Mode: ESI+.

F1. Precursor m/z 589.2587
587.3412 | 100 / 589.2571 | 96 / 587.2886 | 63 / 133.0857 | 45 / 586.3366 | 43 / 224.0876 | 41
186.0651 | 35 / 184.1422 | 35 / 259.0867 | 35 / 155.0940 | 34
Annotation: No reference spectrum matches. Formula: undetermined. By mass alone: 133.0857 C6H13O3+. Often a marker: 133.0857 (polyethylene glycol unit); isomers are possible. Eluted at 300 s.

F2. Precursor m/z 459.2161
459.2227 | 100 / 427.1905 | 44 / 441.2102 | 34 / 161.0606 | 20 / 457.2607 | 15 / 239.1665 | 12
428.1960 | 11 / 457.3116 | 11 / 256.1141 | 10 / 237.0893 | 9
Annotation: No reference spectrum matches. Formula: undetermined. Neutral losses: CH4O to 427.1905. Eluted at 315 s.

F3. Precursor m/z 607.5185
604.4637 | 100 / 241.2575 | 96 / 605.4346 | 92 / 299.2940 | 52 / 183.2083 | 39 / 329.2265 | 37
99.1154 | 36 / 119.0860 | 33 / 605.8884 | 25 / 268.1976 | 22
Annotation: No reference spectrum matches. Formula: undetermined. By mass alone: 119.0860 C9H11+. Eluted at 519 s.
